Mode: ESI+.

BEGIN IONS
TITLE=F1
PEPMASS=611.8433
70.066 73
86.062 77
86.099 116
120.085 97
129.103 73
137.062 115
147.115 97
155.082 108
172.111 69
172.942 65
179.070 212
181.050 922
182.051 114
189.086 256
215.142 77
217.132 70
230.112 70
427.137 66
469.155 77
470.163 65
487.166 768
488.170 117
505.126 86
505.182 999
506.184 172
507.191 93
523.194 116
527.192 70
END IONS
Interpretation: Fragments with one fitting formula: 86.099 C5H12N+, 86.062 C4H8NO+, 70.066 C4H8N+. Retention time: 3.6 min.

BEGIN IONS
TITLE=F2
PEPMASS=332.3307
91.054 640 C7H7+
240.269 999 C16H34N+
241.271 97
242.277 49
332.332 831 C23H42N+ precursor
END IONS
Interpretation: Composition C23H42N+; not identified further. Likely class: Benzene and substituted derivatives. This scan alone may not settle the call. Retention time: 6.9 min.

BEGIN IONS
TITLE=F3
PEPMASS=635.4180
109.102 236 C8H13+
133.103 145 C10H13+
135.118 162 C10H15+
141.019 999 C6H5O4+
147.118 147 C11H15+
149.133 204 C11H17+
159.029 188 C6H7O5+
161.134 253 C12H17+
163.150 220 C12H19+
173.133 145 C13H17+
175.149 179 C13H19+
177.166 229 C13H21+
189.166 314 C14H21+
191.180 185 C14H23+
201.166 138 C15H21+
203.180 503 C15H23+
207.174 139 C14H23O+
215.180 178 C16H23+
217.196 279 C16H25+
219.174 175 C15H23O+
221.190 238 C15H25O+
229.197 247 C17H25+
233.191 176 C16H25O+
247.208 242 C17H27O+
423.364 765 C30H47O+
424.368 220
441.375 448 C30H49O2+
442.378 177
END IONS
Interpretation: C36H59O9+; most likely C36H58O9 as [M+H]+. No structure assigned. Retention time: 5.8 min.
Candidates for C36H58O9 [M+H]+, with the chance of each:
soyasapogenol B 3-O-beta-glucuronide, CC1(C)CC(O)C2(C)CCC3(C)C(=CCC4C5(C)CCC(OC6OC(C(=O)O)C(O)C(O)C6O)C(C)(CO)C5CCC43C)C2C1, p=0.17
not listed, p=0.83

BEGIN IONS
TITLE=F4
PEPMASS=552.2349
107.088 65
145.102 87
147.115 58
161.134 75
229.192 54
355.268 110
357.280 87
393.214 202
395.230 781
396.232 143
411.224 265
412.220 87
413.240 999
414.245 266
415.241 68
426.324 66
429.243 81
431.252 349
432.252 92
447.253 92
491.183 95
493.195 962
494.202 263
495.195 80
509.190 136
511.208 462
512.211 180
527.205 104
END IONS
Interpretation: Fragments with one fitting formula: 145.102 C11H13+, 107.088 C8H11+. Retention time: 4.9 min.

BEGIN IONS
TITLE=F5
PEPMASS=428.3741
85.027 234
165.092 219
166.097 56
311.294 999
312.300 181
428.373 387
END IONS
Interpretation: Candidate ion formulas, none certain: C25H50NO4+ (72% of fragment height). If C25H50NO4+: fragment formulas: 311.294 C20H39O2+, 165.092 C10H13O2+. Retention time: 7.4 min.

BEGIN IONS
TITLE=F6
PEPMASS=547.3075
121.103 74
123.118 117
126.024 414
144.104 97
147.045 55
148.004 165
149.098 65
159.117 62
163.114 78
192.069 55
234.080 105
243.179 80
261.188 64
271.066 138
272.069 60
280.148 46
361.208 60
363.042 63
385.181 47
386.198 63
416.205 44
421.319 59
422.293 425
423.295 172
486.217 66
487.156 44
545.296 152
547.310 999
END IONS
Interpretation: Fragments with one fitting formula: 144.104 C7H14NO2+, 123.118 C9H15+, 121.103 C9H13+. Retention time: 4.4 min.

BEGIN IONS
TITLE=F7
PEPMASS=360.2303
146.098 34
166.087 104 C9H12NO2+
175.125 30
180.104 63 C10H14NO2+
181.051 32
192.102 48 C11H14NO2+
204.062 24
206.119 999 C12H16NO2+
207.122 149
217.134 60 C13H17N2O+
218.119 156 C13H16NO2+
219.125 29
220.130 21
235.145 297 C13H19N2O2+
236.146 45
273.123 24
343.200 20
END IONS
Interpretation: Tentative composition C20H30N3O3+. Retention time: 3.7 min.

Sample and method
Organism or sample type: Acinonyx jubatus
Mass spectrometer: maXis
Run details: health: unhealthy (liver necrosis syndrome or other condition); material: feces; treatment: Special Beef diet
Project: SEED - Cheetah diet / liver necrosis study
Keywords: cheetah, liver, diet, food, fecal
